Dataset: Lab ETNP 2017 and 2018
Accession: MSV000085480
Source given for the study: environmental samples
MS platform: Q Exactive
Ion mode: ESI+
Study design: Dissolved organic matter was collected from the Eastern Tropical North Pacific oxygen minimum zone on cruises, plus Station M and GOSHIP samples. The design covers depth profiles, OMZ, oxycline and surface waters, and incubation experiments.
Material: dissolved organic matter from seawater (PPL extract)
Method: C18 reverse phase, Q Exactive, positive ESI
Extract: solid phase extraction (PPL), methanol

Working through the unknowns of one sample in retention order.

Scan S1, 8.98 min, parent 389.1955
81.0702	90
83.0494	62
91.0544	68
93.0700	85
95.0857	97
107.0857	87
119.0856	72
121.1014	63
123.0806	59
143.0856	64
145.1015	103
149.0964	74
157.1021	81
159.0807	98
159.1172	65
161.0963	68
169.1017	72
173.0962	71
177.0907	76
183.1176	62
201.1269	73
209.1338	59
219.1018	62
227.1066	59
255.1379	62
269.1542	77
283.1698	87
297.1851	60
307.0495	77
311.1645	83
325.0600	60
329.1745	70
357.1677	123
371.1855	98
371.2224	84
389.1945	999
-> Ion formula C22H29O6+; adduct and structure open. A better scan would help confirm this. Confidence 0.97.
Peak assignments: 81.0702 = C6H9+; 83.0494 = C5H7O+; 91.0544 = C7H7+; 93.0700 = C7H9+; 95.0857 = C7H11+; 107.0857 = C8H11+; 119.0856 = C9H11+; 121.1014 = C9H13+; 123.0806 = C8H11O+; 143.0856 = C11H11+; 145.1015 = C11H13+; 149.0964 = C10H13O+; 157.1021 = C12H13+; 159.0807 = C11H11O+; 159.1172 = C12H15+; 161.0963 = C11H13O+; 169.1017 = C13H13+; 173.0962 = C12H13O+; 177.0907 = C11H13O2+; 183.1176 = C14H15+; 201.1269 = C14H17O+; 219.1018 = C13H15O3+; 227.1066 = C15H15O2+; 255.1379 = C17H19O2+; 269.1542 = C18H21O2+; 283.1698 = C19H23O2+; 297.1851 = C20H25O2+; 311.1645 = C20H23O3+; 329.1745 = C20H25O4+; 371.1855 = C22H27O5+; 389.1945 = C22H29O6+ (precursor)

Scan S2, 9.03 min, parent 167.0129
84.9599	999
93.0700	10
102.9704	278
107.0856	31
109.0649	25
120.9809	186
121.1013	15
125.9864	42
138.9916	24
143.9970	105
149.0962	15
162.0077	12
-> Likely inorganic or metal-containing ion. Confidence 0.80.

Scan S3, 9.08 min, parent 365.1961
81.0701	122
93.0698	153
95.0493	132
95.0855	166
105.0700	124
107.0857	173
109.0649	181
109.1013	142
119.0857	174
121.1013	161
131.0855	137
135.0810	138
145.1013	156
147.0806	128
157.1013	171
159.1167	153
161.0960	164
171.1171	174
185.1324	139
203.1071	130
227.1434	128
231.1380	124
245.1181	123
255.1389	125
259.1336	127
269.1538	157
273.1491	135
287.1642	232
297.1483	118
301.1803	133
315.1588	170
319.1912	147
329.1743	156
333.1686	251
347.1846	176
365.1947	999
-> C20H29O6+; most likely C20H28O6 as [M+H]+. No structure assigned. Confidence 0.83.
Peak assignments: 81.0701 = C6H9+; 93.0698 = C7H9+; 95.0493 = C6H7O+; 95.0855 = C7H11+; 105.0700 = C8H9+; 107.0857 = C8H11+; 109.0649 = C7H9O+; 109.1013 = C8H13+; 119.0857 = C9H11+; 121.1013 = C9H13+; 131.0855 = C10H11+; 135.0810 = C9H11O+; 145.1013 = C11H13+; 147.0806 = C10H11O+; 157.1013 = C12H13+; 159.1167 = C12H15+; 161.0960 = C11H13O+; 171.1171 = C13H15+; 185.1324 = C14H17+; 203.1071 = C13H15O2+; 227.1434 = C16H19O+; 231.1380 = C15H19O2+; 245.1181 = C15H17O3+; 255.1389 = C17H19O2+; 259.1336 = C16H19O3+; 269.1538 = C18H21O2+; 273.1491 = C17H21O3+; 287.1642 = C18H23O3+; 297.1483 = C19H21O3+; 301.1803 = C19H25O3+; 315.1588 = C19H23O4+; 319.1912 = C19H27O4+; 329.1743 = C20H25O4+; 365.1947 = C20H29O6+ (precursor)

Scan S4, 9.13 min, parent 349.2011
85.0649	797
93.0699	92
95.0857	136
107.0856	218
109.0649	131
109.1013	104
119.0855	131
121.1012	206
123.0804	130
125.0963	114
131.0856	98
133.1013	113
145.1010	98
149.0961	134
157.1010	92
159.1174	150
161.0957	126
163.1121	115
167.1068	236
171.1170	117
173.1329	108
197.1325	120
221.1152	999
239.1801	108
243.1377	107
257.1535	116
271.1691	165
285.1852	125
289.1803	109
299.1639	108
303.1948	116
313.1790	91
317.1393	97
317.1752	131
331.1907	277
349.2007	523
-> C20H29O5+; most likely C20H28O5 as [M+H]+. No structure assigned. Confidence 0.86.
Peak assignments: 85.0649 = C5H9O+; 93.0699 = C7H9+; 95.0857 = C7H11+; 107.0856 = C8H11+; 109.0649 = C7H9O+; 109.1013 = C8H13+; 119.0855 = C9H11+; 121.1012 = C9H13+; 123.0804 = C8H11O+; 125.0963 = C8H13O+; 131.0856 = C10H11+; 133.1013 = C10H13+; 145.1010 = C11H13+; 149.0961 = C10H13O+; 157.1010 = C12H13+; 159.1174 = C12H15+; 161.0957 = C11H13O+; 163.1121 = C11H15O+; 167.1068 = C10H15O2+; 171.1170 = C13H15+; 173.1329 = C13H17+; 197.1325 = C15H17+; 239.1801 = C18H23+; 243.1377 = C16H19O2+; 257.1535 = C17H21O2+; 271.1691 = C18H23O2+; 285.1852 = C19H25O2+; 289.1803 = C18H25O3+; 299.1639 = C19H23O3+; 317.1752 = C19H25O4+; 331.1907 = C20H27O4+; 349.2007 = C20H29O5+ (precursor)

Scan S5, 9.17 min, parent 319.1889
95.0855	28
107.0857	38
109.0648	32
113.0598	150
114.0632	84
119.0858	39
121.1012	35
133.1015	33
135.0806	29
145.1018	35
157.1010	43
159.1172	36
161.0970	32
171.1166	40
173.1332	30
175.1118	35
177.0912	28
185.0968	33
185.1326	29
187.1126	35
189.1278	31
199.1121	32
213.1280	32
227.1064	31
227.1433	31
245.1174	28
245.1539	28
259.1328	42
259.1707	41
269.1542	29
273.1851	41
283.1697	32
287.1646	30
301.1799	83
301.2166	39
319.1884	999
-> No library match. No formula scored well. Small ions: 171.1166 C13H15+, 159.1172 C12H15+, 157.1010 C12H13+, 135.0806 C9H11O+, 133.1015 C10H13+, 121.1012 C9H13+, 119.0858 C9H11+, 113.0598 C6H9O2+, 109.0648 C7H9O+, 107.0857 C8H11+, 95.0855 C7H11+.

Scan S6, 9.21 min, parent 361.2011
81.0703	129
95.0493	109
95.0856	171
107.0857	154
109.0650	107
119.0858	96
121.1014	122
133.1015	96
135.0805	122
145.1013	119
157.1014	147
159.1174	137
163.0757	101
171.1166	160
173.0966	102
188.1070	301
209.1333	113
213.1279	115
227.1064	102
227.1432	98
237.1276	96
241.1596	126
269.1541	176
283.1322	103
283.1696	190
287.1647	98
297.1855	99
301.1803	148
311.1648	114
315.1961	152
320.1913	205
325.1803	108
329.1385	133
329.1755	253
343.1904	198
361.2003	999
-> Ion formula C21H29O5+; adduct and structure open. Confidence 0.98.
Peak assignments: 81.0703 = C6H9+; 95.0493 = C6H7O+; 95.0856 = C7H11+; 107.0857 = C8H11+; 109.0650 = C7H9O+; 119.0858 = C9H11+; 121.1014 = C9H13+; 133.1015 = C10H13+; 135.0805 = C9H11O+; 145.1013 = C11H13+; 157.1014 = C12H13+; 159.1174 = C12H15+; 163.0757 = C10H11O2+; 171.1166 = C13H15+; 173.0966 = C12H13O+; 209.1333 = C16H17+; 213.1279 = C15H17O+; 227.1064 = C15H15O2+; 227.1432 = C16H19O+; 241.1596 = C17H21O+; 269.1541 = C18H21O2+; 283.1696 = C19H23O2+; 287.1647 = C18H23O3+; 297.1855 = C20H25O2+; 301.1803 = C19H25O3+; 311.1648 = C20H23O3+; 315.1961 = C20H27O3+; 325.1803 = C21H25O3+; 329.1755 = C20H25O4+; 343.1904 = C21H27O4+; 361.2003 = C21H29O5+ (precursor)

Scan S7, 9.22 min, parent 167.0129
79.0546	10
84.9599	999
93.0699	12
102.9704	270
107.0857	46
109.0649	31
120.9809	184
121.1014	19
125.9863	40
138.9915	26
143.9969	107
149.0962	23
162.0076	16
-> Likely inorganic or metal-containing ion. Confidence 0.80.

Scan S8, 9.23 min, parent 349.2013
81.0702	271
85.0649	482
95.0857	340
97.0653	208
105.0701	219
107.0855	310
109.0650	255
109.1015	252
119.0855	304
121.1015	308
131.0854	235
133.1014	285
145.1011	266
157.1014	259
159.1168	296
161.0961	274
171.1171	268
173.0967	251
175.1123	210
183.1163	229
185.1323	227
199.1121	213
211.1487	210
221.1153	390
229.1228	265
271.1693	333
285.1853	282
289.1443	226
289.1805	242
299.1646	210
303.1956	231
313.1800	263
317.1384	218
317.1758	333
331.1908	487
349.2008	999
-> C20H29O5+; most likely C20H28O5 as [M+H]+. No structure assigned. Confidence 0.85.
Peak assignments: 81.0702 = C6H9+; 85.0649 = C5H9O+; 95.0857 = C7H11+; 97.0653 = C6H9O+; 105.0701 = C8H9+; 107.0855 = C8H11+; 109.0650 = C7H9O+; 109.1015 = C8H13+; 119.0855 = C9H11+; 121.1015 = C9H13+; 131.0854 = C10H11+; 133.1014 = C10H13+; 145.1011 = C11H13+; 157.1014 = C12H13+; 159.1168 = C12H15+; 161.0961 = C11H13O+; 171.1171 = C13H15+; 173.0967 = C12H13O+; 175.1123 = C12H15O+; 183.1163 = C14H15+; 185.1323 = C14H17+; 199.1121 = C14H15O+; 211.1487 = C16H19+; 229.1228 = C15H17O2+; 271.1693 = C18H23O2+; 285.1853 = C19H25O2+; 289.1443 = C17H21O4+; 289.1805 = C18H25O3+; 299.1646 = C19H23O3+; 303.1956 = C19H27O3+; 313.1800 = C20H25O3+; 317.1758 = C19H25O4+; 331.1908 = C20H27O4+; 349.2008 = C20H29O5+ (precursor)

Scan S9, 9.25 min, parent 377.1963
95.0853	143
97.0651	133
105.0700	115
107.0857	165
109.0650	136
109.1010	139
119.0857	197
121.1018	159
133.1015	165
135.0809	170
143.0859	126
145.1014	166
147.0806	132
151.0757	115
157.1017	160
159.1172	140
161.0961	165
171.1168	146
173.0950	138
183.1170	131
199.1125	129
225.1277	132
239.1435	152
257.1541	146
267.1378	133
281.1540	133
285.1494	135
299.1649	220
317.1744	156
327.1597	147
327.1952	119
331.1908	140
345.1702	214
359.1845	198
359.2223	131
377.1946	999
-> C21H29O6+; most likely C21H28O6 as [M+H]+. No structure assigned. Confidence 0.87.
Peak assignments: 95.0853 = C7H11+; 97.0651 = C6H9O+; 105.0700 = C8H9+; 107.0857 = C8H11+; 109.0650 = C7H9O+; 109.1010 = C8H13+; 119.0857 = C9H11+; 121.1018 = C9H13+; 133.1015 = C10H13+; 135.0809 = C9H11O+; 143.0859 = C11H11+; 145.1014 = C11H13+; 147.0806 = C10H11O+; 151.0757 = C9H11O2+; 157.1017 = C12H13+; 159.1172 = C12H15+; 161.0961 = C11H13O+; 171.1168 = C13H15+; 183.1170 = C14H15+; 199.1125 = C14H15O+; 225.1277 = C16H17O+; 239.1435 = C17H19O+; 257.1541 = C17H21O2+; 267.1378 = C18H19O2+; 281.1540 = C19H21O2+; 285.1494 = C18H21O3+; 299.1649 = C19H23O3+; 317.1744 = C19H25O4+; 327.1597 = C20H23O4+; 331.1908 = C20H27O4+; 345.1702 = C20H25O5+; 377.1946 = C21H29O6+ (precursor)

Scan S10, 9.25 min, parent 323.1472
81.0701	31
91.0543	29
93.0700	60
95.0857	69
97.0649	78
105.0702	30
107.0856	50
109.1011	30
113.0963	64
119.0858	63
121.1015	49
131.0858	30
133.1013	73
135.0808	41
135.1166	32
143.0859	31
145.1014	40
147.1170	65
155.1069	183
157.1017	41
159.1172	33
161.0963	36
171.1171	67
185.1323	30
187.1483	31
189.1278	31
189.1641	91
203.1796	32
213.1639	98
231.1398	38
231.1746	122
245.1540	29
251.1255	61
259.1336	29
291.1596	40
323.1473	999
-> C15H24NaO6+; most likely C15H24O6 as [M+Na]+. No structure assigned. A better scan would help confirm this. Confidence 0.83.
Peak assignments: 81.0701 = C6H9+; 91.0543 = C7H7+; 93.0700 = C7H9+; 95.0857 = C7H11+; 97.0649 = C6H9O+; 105.0702 = C8H9+; 107.0856 = C8H11+; 109.1011 = C8H13+; 113.0963 = C7H13O+; 119.0858 = C9H11+; 121.1015 = C9H13+; 131.0858 = C10H11+; 133.1013 = C10H13+; 135.0808 = C9H11O+; 135.1166 = C10H15+; 143.0859 = C11H11+; 145.1014 = C11H13+; 147.1170 = C11H15+; 155.1069 = C9H15O2+; 157.1017 = C12H13+; 159.1172 = C12H15+; 161.0963 = C11H13O+; 171.1171 = C13H15+; 185.1323 = C14H17+; 187.1483 = C14H19+; 189.1278 = C13H17O+; 251.1255 = C12H20NaO4+; 323.1473 = C15H24NaO6+ (precursor)

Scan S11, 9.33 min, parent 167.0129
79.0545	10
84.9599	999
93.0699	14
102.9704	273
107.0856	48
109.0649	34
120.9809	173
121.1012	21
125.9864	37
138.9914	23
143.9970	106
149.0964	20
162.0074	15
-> Likely inorganic or metal-containing ion. Confidence 0.80.

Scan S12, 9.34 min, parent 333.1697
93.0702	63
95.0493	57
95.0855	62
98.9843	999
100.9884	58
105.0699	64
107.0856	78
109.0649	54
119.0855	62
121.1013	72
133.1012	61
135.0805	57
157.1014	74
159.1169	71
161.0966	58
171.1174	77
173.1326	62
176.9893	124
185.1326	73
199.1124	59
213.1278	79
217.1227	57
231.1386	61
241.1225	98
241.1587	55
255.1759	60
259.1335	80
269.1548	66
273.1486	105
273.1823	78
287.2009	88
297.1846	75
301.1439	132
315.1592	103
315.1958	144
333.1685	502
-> Ion formula C19H25O5+; adduct and structure open. A better scan would help confirm this. Much of the strong signal is not assigned to this ion.

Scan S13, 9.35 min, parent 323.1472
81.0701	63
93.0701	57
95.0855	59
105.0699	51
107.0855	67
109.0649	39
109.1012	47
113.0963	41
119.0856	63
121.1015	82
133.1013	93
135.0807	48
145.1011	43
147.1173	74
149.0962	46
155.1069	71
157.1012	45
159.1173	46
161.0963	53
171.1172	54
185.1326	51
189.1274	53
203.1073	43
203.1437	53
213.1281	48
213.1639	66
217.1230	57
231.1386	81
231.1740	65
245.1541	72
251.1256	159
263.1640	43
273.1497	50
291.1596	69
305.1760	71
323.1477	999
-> C15H24NaO6+; most likely C15H24O6 as [M+Na]+. No structure assigned. Confidence 0.82.
Peak assignments: 81.0701 = C6H9+; 93.0701 = C7H9+; 95.0855 = C7H11+; 105.0699 = C8H9+; 107.0855 = C8H11+; 109.0649 = C7H9O+; 109.1012 = C8H13+; 113.0963 = C7H13O+; 119.0856 = C9H11+; 121.1015 = C9H13+; 133.1013 = C10H13+; 135.0807 = C9H11O+; 145.1011 = C11H13+; 147.1173 = C11H15+; 149.0962 = C10H13O+; 155.1069 = C9H15O2+; 157.1012 = C12H13+; 159.1173 = C12H15+; 161.0963 = C11H13O+; 171.1172 = C13H15+; 185.1326 = C14H17+; 189.1274 = C13H17O+; 203.1073 = C13H15O2+; 203.1437 = C14H19O+; 217.1230 = C14H17O2+; 231.1386 = C15H19O2+; 251.1256 = C12H20NaO4+; 323.1477 = C15H24NaO6+ (precursor)

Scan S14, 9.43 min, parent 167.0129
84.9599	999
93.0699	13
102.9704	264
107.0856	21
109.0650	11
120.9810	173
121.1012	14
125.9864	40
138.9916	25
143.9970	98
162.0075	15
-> Likely inorganic or metal-containing ion. Confidence 0.80.

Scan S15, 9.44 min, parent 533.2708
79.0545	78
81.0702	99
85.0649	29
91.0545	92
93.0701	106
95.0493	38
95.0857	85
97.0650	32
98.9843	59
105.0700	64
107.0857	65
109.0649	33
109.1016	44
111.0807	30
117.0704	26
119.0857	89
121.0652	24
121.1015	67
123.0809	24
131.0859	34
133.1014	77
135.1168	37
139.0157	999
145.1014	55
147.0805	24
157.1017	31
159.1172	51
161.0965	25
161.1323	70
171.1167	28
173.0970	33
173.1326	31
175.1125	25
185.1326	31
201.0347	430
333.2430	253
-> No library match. No formula scored well. Small ions: 161.1323 C12H17+, 159.1172 C12H15+, 145.1014 C11H13+, 133.1014 C10H13+, 121.1015 C9H13+, 119.0857 C9H11+, 107.0857 C8H11+, 105.0700 C8H9+, 95.0857 C7H11+, 93.0701 C7H9+, 91.0545 C7H7+, 81.0702 C6H9+, 79.0545 C6H7+.

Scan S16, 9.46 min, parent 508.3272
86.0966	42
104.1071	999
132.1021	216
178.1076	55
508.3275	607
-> [M+H]+ of C28H45NO7; probably CCC=CCC=CCC=CCC=CCC=CCC(=O)OCC(O)COC(OCC[N+](C)(C)C)C(=O)[O-] or a near isomer. Confidence 0.71.
Structure candidates for C28H45NO7 [M+H]+, most likely first: CCC=CCC=CCC=CCC=CCC=CCC(=O)OCC(O)COC(OCC[N+](C)(C)C)C(=O)[O-]: 0.71; something else: 0.29
Peak assignments: 86.0966 = C5H12N+; 104.1071 = C5H14NO+; 132.1021 = C6H14NO2+; 178.1076 = C7H16NO4+; 508.3275 = C28H46NO7+ (precursor)
